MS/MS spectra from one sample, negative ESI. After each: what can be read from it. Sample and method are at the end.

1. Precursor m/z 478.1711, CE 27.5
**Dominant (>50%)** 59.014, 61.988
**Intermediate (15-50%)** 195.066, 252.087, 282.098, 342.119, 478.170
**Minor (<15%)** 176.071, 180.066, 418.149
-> Fragments with one fitting formula: 59.014 C2H3O2-.

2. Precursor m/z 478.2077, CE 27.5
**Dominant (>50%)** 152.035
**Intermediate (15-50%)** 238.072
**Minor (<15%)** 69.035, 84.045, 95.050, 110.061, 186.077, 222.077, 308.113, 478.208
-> Peaks explained: 238.072 C11H12NO5-, 186.077 C8H12NO4-, 152.035 C7H6NO3-, 84.045 C4H6NO-. C24H32NO9-; most likely C24H33NO9 as [M-H]-. No structure assigned. (p = 0.78).

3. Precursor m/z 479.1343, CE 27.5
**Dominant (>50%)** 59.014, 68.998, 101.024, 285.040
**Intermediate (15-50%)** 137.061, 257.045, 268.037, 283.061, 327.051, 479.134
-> Formula candidates: C18H27N2O11S-, score 0.13. Fragments with one fitting formula: 101.024 C4H5O3-, 59.014 C2H3O2-.

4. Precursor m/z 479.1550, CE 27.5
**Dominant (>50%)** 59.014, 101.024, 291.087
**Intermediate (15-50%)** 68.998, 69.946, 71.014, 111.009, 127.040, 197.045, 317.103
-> Fragments: 291.087 C15H15O6-, 127.040 C6H7O3-, 101.024 C4H5O3-, 59.014 C2H3O2-. C23H27O11-; most likely C23H28O11 as [M-H]-. No structure assigned. (p = 0.73).

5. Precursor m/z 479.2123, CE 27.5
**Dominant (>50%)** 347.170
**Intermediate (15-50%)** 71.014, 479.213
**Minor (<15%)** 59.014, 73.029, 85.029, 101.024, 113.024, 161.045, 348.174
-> Peaks explained: 101.024 C4H5O3-, 71.014 C3H3O2-, 59.014 C2H3O2-. C21H35O12-; most likely C21H36O12 as [M-H]-. No structure assigned.

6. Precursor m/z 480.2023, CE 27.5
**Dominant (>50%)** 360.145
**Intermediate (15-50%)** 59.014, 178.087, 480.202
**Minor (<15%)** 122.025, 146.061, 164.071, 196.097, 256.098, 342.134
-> Best ion formula, uncertain: C27H30NO7-.

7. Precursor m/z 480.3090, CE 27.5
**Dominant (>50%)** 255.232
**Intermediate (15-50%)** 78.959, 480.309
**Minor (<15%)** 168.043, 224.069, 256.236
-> Assigned ions: 224.069 C7H15NO5P-, 78.959 O3P-. Ion formula C23H47NO7P-; adduct and structure open.

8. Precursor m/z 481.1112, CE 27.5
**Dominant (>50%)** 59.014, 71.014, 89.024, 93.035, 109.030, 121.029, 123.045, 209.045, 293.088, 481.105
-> Fragments with one fitting formula: 123.045 C7H7O2-, 121.029 C7H5O2-, 109.030 C6H5O2-, 93.035 C6H5O-, 89.024 C3H5O3-, 71.014 C3H3O2-, 59.014 C2H3O2-. Commonly read as 93.035 (phenolate), 89.024 (lactate), though other structures fit.

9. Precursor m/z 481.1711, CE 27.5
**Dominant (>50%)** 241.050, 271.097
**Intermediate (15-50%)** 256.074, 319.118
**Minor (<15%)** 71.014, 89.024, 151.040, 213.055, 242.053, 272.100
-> C23H29O11-; most likely C23H30O11 as [M-H]-. No structure assigned.

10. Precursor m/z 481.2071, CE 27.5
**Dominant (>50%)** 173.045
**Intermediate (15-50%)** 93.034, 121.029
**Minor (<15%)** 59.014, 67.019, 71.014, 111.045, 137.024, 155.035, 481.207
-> Fragments with one fitting formula: 121.029 C7H5O2-, 93.034 C6H5O-. Commonly read as 93.034 (phenolate), though other structures fit.

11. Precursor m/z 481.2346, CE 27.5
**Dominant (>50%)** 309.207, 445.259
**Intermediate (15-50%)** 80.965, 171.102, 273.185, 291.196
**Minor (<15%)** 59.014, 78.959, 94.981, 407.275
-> Neutral losses: HCl to 445.259. Fragments with one fitting formula: 59.014 C2H3O2-.

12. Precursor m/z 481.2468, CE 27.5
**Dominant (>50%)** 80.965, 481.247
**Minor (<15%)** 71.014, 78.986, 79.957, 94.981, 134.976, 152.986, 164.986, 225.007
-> Fragments with one fitting formula: 71.014 C3H3O2-.

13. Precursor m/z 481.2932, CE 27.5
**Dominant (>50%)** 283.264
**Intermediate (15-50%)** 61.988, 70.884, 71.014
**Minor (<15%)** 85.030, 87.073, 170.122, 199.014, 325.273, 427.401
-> Fragments with one fitting formula: 85.030 C4H5O2-, 71.014 C3H3O2-.

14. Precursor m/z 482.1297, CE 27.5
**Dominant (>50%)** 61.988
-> Formula candidates: C21H24NO12-, score 0.34.

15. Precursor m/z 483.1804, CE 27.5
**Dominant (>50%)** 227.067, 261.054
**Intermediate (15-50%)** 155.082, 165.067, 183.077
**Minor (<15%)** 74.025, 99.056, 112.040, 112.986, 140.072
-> Fragments with one fitting formula: 112.040 C5H6NO2-, 99.056 C4H7N2O-, 74.025 C2H4NO2-.

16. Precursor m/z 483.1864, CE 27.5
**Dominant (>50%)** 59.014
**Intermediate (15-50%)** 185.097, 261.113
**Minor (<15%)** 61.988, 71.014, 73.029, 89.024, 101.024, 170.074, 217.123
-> Assigned ions: 185.097 C13H13O-, 89.024 C3H5O3-, 71.014 C3H3O2-, 59.014 C2H3O2-. Best ion formula, uncertain: C23H31O11-. (p = 0.85).

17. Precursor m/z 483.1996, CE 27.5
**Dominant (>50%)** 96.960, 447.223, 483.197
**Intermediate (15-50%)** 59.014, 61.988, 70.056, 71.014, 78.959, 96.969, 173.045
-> Neutral losses: HCl to 447.223. Fragments with one fitting formula: 71.014 C3H3O2-, 59.014 C2H3O2-.

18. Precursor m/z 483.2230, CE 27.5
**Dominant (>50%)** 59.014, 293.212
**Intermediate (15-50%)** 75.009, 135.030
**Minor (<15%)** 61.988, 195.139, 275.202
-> Fragments with one fitting formula: 75.009 C2H3O3-, 59.014 C2H3O2-.

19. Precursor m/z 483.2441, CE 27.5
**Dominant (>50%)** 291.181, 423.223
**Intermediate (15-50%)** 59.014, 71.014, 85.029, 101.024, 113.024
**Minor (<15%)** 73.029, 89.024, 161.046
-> Fragment formulas: 101.024 C4H5O3-, 59.014 C2H3O2-. C21H39O12-; most likely C19H36O10 as [M+CH3COO]-. No structure assigned. (p = 0.92).
Structure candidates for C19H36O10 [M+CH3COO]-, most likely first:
  CCCCCCCCOC1OC(COC2OCC(O)C(O)C2O)C(O)C(O)C1O: 10%
  none of these: 90%

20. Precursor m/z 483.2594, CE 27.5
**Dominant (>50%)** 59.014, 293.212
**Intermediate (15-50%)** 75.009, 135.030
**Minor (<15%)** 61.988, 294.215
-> Assigned ions: 135.030 C4H7O5-, 75.009 C2H3O3-, 59.014 C2H3O2-. Best ion formula, uncertain: C25H39O9-. (p = 0.58).

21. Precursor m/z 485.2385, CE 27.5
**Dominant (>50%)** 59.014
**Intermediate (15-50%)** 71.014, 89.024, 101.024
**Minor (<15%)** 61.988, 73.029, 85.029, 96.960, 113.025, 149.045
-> Main product ions: 101.024 C4H5O3-, 71.014 C3H3O2-, 59.014 C2H3O2-. Best ion formula, uncertain: C24H37O10-. (p = 0.57).

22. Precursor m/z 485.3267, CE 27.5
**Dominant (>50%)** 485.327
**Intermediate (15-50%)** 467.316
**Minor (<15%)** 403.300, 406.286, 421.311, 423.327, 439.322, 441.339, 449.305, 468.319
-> Fragments: 441.339 C29H45O3-, 439.322 C29H43O3-, 423.327 C29H43O2-, 421.311 C29H41O2-. Ion formula C30H45O5-; adduct and structure open.

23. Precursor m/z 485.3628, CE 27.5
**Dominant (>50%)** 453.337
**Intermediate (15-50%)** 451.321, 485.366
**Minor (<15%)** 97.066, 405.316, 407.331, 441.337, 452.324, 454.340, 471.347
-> C31H49O4-; most likely C31H50O4 as [M-H]-. No structure assigned.

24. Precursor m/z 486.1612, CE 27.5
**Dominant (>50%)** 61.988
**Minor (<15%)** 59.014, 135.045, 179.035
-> Formula candidates: C21H28NO12-, score 0.82. Assuming C21H28NO12-: main product ions: 179.035 C9H7O4-, 135.045 C8H7O2-, 59.014 C2H3O2-.

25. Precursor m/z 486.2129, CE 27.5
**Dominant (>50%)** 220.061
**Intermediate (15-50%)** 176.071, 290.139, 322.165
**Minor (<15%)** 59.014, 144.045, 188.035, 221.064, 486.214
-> Peaks explained: 220.061 C11H10NO4-, 176.071 C10H10NO2-, 144.045 C9H6NO-. C26H32NO8-; most likely C26H33NO8 as [M-H]-. No structure assigned. (p = 0.78).

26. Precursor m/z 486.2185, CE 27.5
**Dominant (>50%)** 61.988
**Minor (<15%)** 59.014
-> Formula candidates: C19H36NO13-, score 0.60.

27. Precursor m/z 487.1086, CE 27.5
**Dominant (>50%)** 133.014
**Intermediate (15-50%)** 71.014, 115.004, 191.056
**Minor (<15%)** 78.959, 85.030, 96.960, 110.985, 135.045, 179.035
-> Fragments: 191.056 C7H11O6-, 133.014 C4H5O5-, 115.004 C4H3O4-, 71.014 C3H3O2-. Best ion formula, uncertain: C20H23O14-. (p = 0.51).

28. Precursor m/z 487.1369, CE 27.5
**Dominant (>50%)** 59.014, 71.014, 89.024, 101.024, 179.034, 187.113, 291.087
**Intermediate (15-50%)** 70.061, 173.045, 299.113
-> Fragments with one fitting formula: 101.024 C4H5O3-, 89.024 C3H5O3-, 71.014 C3H3O2-, 59.014 C2H3O2-. Commonly read as 89.024 (lactate), though other structures fit.

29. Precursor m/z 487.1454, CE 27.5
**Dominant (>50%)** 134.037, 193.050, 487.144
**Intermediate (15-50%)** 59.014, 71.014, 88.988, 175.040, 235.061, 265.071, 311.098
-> Fragments with one fitting formula: 71.014 C3H3O2-, 59.014 C2H3O2-.

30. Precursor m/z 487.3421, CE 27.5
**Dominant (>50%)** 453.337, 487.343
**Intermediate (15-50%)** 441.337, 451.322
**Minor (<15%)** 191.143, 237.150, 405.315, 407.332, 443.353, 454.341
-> Ion formula C30H47O5-; adduct and structure open.

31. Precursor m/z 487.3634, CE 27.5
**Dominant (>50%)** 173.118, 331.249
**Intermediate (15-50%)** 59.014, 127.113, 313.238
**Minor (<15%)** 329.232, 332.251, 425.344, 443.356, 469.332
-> Fragments with one fitting formula: 127.113 C8H15O-, 59.014 C2H3O2-.

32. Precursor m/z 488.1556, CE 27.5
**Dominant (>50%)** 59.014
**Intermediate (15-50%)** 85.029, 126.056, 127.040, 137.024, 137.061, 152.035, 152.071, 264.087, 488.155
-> Fragments with one fitting formula: 137.024 C7H5O3-, 127.040 C6H7O3-, 126.056 C6H8NO2-, 85.029 C4H5O2-, 59.014 C2H3O2-. Commonly read as 137.024 (hydroxybenzoate), though other structures fit.

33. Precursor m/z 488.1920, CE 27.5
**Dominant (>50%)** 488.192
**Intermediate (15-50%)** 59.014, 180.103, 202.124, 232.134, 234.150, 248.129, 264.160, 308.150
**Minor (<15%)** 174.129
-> Fragments with one fitting formula: 59.014 C2H3O2-.

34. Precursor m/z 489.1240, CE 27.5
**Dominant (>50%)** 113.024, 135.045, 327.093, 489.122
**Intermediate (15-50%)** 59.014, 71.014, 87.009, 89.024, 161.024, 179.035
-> Fragments with one fitting formula: 113.024 C5H5O3-, 89.024 C3H5O3-, 87.009 C3H3O3-, 71.014 C3H3O2-, 59.014 C2H3O2-. Commonly read as 113.024 (hexuronic acid or hexose fragment), 89.024 (lactate), though other structures fit.

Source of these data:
Species named by the depositors: Osmanthus fragrans
Instrument: Q Exactive
Data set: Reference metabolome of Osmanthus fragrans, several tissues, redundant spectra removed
